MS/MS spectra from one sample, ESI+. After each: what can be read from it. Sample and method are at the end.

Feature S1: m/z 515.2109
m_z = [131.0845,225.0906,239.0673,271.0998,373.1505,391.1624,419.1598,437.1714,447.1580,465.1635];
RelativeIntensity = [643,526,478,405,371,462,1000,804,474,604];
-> Low-mass fragments fit 131.0845 C10H11+. Eluted at 23.6 min.

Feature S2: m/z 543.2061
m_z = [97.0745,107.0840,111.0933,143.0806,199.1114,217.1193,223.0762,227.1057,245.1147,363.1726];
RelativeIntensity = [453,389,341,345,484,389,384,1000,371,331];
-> Best ion formula, uncertain: C25H35O13+. A better scan would help confirm this. Eluted at 23.9 min.

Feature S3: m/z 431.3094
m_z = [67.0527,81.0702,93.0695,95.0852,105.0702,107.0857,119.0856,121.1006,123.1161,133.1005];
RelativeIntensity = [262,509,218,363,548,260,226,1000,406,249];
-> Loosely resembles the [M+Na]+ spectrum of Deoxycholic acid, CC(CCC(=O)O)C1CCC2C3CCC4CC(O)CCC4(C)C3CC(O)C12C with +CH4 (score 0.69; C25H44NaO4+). Low-mass fragments fit 133.1005 C10H13+, 123.1161 C9H15+, 121.1006 C9H13+, 119.0856 C9H11+, 107.0857 C8H11+, 105.0702 C8H9+, 95.0852 C7H11+, 93.0695 C7H9+, 81.0702 C6H9+. Eluted at 22.7 min.

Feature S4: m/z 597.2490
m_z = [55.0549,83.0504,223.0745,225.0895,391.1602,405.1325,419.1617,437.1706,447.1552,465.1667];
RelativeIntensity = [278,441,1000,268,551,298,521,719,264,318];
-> Low-mass fragments fit 55.0549 C4H7+. Eluted at 23.4 min.

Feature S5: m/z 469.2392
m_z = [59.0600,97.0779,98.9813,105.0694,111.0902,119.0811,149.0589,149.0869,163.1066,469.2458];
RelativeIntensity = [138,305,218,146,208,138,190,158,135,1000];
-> Low-mass fragments fit 105.0694 C8H9+, 59.0600 C2H7N2+. Eluted at 22.8 min.

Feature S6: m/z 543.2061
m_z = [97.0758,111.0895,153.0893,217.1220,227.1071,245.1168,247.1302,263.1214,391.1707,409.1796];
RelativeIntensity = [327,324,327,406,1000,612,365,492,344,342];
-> Best ion formula, uncertain: C25H35O13+. Eluted at 23.9 min.

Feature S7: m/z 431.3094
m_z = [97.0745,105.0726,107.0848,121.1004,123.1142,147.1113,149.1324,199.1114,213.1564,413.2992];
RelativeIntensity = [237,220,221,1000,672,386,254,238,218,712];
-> Neutral losses: H2O to 413.2992. Low-mass fragments fit 149.1324 C11H17+, 147.1113 C6H15N2O2+, 121.1004 C9H13+, 107.0848 C8H11+. Eluted at 22.7 min.

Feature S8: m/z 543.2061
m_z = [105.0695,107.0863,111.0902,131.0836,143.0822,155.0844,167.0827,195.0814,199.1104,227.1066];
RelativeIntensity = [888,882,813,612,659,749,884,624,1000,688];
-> Best ion formula, uncertain: C25H35O13+. A better scan would help confirm this. Some main peaks are unassigned, so the spectrum may be mixed. Eluted at 23.9 min.

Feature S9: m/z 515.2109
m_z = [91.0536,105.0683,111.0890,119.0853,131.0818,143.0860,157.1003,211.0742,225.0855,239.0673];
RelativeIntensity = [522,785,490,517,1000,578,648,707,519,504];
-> Best ion formula, uncertain: C24H35O12+. Estimated probability 0.51. Eluted at 23.3 min.
Annotated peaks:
  91.0536 C7H7+
  105.0683 C8H9+
  119.0853 C9H11+
  143.0860 C11H11+
  157.1003 C12H13+
  211.0742 C14H11O2+
  239.0673 C15H11O3+

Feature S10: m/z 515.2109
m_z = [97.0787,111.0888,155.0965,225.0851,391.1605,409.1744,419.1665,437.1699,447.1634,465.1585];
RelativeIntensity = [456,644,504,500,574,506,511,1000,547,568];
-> Candidate ion formulas, none certain: C21H37N2NaO9P+ 0.09. Eluted at 23.3 min.

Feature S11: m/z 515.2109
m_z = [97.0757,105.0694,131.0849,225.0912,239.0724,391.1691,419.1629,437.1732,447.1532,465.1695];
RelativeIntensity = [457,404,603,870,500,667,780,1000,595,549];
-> Low-mass fragments fit 131.0849 C10H11+, 105.0694 C8H9+, 97.0757 C5H9N2+. Eluted at 23.3 min.

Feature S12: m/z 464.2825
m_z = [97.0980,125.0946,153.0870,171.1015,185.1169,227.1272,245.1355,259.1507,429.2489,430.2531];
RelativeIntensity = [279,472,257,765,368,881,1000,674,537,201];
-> C22H42NO9+; most likely C22H38O9 as [M+NH4]+. No structure assigned. A better scan would help confirm this. Estimated probability 0.93. Eluted at 22.3 min.
Annotated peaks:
  125.0946 C8H13O+
  171.1015 C9H15O3+
  185.1169 C10H17O3+
  227.1272 C12H19O4+
  245.1355 C12H21O5+
  259.1507 C13H23O5+
  429.2489 C22H37O8+ loss of H2O + NH3
Structure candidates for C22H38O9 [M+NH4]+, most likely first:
  COC(=O)CCCCCCCC(=O)OCC(O)COC(=O)CCCCCCCC(=O)O (in silico), p=5%
  COC(=O)CCCCCCCC(=O)OC(CO)COC(=O)CCCCCCCC(=O)O (in silico), p=4%
  COC(=O)CCCCCCCC(=O)OCC(CO)OC(=O)CCCCCCCC(=O)O (in silico), p=3%
  not listed, p=88%

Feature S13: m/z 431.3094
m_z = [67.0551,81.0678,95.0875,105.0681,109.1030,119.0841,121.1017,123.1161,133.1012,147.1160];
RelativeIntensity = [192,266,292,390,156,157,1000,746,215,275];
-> Low-mass fragments fit 147.1160 C11H15+, 133.1012 C10H13+, 123.1161 C9H15+, 121.1017 C9H13+, 67.0551 C5H7+. Eluted at 22.7 min.

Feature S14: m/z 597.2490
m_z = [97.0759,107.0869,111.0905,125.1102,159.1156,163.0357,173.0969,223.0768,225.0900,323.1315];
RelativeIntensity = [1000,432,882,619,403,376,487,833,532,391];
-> Low-mass fragments fit 159.1156 C12H15+, 97.0759 C5H9N2+. Eluted at 23.5 min.

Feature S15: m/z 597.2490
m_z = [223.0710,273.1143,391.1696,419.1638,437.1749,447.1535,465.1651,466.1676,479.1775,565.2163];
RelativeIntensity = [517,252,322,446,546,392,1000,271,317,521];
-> Unknown. Eluted at 23.5 min.

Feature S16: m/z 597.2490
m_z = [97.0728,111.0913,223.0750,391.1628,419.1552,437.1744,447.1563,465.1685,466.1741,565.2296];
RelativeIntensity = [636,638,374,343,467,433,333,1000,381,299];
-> Low-mass fragments fit 111.0913 C6H11N2+. Eluted at 23.5 min.

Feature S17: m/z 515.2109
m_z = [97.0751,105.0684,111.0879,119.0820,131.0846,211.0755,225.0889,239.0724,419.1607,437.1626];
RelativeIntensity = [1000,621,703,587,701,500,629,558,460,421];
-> Neutral losses: C6H6 to 437.1626. Low-mass fragments fit 131.0846 C10H11+, 97.0751 C5H9N2+. Eluted at 23.6 min.

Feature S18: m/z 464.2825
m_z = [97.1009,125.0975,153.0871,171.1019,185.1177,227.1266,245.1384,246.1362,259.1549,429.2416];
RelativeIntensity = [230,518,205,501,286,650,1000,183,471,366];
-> C22H42NO9+; most likely C22H38O9 as [M+NH4]+. No structure assigned. A better scan would help confirm this. Estimated probability 0.91. Eluted at 22.3 min.
Annotated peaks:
  97.1009 C7H13+
  171.1019 C9H15O3+
  185.1177 C10H17O3+
  227.1266 C12H19O4+
  245.1384 C12H21O5+

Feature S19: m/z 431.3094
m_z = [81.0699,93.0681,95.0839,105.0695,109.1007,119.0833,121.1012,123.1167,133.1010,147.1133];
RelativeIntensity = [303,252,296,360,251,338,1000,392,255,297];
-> Best ion formula, uncertain: C22H43N2O6+. This spectrum alone may not be enough to confirm it. Estimated probability 0.56. Eluted at 22.7 min.
Annotated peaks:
  81.0699 C6H9+
  95.0839 C7H11+
  105.0695 C8H9+
  109.1007 C8H13+
  121.1012 C9H13+
  123.1167 C9H15+
  133.1010 C10H13+
  147.1133 C6H15N2O2+
Structure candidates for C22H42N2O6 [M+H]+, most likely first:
  N-3-hydroxy-13-methyl-hexadecanoyl glycyl-serine, CC(C)CCCCCCCCCCCC(O)CC(=O)NCC(=O)NC(CO)C(=O)O, p=18%
  not listed, p=82%

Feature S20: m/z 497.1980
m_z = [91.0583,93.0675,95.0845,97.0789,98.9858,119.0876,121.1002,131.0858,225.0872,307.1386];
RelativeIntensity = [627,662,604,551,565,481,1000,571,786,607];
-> Best ion formula, uncertain: C24H33O11+. Some main peaks are unassigned, so the spectrum may be mixed. Eluted at 23.4 min.

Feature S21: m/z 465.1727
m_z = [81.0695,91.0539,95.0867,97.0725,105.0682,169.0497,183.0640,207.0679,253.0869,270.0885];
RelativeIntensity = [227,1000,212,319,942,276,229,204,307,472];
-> Best ion formula, uncertain: C23H29O10+. Estimated probability 0.54. Eluted at 23.4 min.
Annotated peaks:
  81.0695 C6H9+
  91.0539 C7H7+
  105.0682 C8H9+
  169.0497 C8H9O4+
  183.0640 C9H11O4+
  270.0885 C16H14O4+•

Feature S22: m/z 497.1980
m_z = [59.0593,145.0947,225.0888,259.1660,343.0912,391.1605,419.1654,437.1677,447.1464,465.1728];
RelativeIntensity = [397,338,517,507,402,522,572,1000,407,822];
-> Neutral losses: CH4O to 465.1728. Low-mass fragments fit 59.0593 C2H7N2+. Eluted at 23.5 min.

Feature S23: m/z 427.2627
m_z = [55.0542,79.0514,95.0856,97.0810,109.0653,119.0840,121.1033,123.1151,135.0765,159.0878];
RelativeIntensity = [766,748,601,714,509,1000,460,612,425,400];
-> Low-mass fragments fit 109.0653 C7H9O+, 95.0856 C7H11+, 55.0542 C4H7+. Eluted at 22.7 min.

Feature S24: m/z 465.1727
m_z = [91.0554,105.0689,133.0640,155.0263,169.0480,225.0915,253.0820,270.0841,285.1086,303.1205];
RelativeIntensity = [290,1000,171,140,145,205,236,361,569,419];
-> Best ion formula, uncertain: C23H29O10+. Estimated probability 0.87. Eluted at 23.4 min.
Annotated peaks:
  105.0689 C8H9+
  133.0640 C9H9O+
  169.0480 C8H9O4+
  225.0915 C15H13O2+
  285.1086 C17H17O4+
  303.1205 C17H19O5+

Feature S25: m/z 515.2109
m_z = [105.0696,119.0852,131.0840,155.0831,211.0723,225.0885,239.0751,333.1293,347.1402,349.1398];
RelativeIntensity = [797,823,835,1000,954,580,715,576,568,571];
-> Best ion formula, uncertain: C24H35O12+. Eluted at 23.4 min.

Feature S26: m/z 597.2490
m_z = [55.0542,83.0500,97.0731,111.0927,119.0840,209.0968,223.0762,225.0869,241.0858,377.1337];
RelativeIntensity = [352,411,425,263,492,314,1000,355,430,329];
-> Low-mass fragments fit 83.0500 C5H7O+, 55.0542 C4H7+. Eluted at 23.5 min.

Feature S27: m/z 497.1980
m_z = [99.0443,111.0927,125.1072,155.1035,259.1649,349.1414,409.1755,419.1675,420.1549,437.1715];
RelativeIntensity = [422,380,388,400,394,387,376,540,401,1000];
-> Low-mass fragments fit 125.1072 C7H13N2+, 99.0443 C5H7O2+. Eluted at 23.5 min.

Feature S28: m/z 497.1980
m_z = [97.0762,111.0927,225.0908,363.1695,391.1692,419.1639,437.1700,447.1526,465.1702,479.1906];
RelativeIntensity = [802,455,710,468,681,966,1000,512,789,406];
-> Neutral losses: CH4O to 465.1702. Low-mass fragments fit 97.0762 C5H9N2+. Eluted at 23.4 min.

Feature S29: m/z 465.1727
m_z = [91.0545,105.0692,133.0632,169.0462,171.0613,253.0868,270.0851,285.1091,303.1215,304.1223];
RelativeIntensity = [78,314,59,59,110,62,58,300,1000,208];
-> Best ion formula, uncertain: C23H29O10+. Estimated probability 0.62. Eluted at 23.4 min.
Annotated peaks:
  91.0545 C7H7+
  105.0692 C8H9+
  133.0632 C9H9O+
  285.1091 C17H17O4+
  303.1215 C17H19O5+

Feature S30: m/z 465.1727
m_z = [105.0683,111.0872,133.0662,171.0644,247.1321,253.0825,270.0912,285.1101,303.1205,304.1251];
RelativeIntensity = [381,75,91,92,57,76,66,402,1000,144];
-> Best ion formula, uncertain: C23H29O10+. Estimated probability 0.62. Eluted at 23.4 min.
Annotated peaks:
  105.0683 C8H9+
  171.0644 C8H11O4+
  247.1321 C15H19O3+
  285.1101 C17H17O4+
  303.1205 C17H19O5+

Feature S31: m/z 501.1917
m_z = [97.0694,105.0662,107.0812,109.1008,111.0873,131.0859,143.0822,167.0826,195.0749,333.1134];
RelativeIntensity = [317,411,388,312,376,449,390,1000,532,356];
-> Low-mass fragments fit 131.0859 C10H11+, 109.1008 C8H13+. Eluted at 22.0 min.

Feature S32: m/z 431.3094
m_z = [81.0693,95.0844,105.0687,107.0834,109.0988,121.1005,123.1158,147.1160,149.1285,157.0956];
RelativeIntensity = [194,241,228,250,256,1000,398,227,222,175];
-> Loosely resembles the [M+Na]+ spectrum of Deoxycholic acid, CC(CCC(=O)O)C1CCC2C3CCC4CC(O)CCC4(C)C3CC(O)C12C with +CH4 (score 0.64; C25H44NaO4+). Low-mass fragments fit 147.1160 C11H15+, 123.1158 C9H15+, 121.1005 C9H13+, 81.0693 C6H9+. Eluted at 22.7 min.

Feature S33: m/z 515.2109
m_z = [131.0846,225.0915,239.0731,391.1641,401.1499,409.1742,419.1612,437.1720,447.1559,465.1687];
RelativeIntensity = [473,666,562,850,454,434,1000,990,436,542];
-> Low-mass fragments fit 131.0846 C10H11+. Eluted at 23.3 min.

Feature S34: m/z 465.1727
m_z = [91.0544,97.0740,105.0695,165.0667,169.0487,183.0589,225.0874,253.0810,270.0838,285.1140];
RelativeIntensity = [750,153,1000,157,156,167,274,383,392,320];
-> Best ion formula, uncertain: C23H29O10+. A better scan would help confirm this. Eluted at 23.4 min.

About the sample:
Sample origin: Sarcandra hainanensis
Acquired on: 6520B Q-TOF LC/MS
Preparation in this study: Plant extract analysed by UPLC-MS/MS on an Agilent 6520B Q-TOF in positive mode, with separate acquisitions for precursor ranges 200-400, 400-600 and 600-1000.
Material: plant extract
Data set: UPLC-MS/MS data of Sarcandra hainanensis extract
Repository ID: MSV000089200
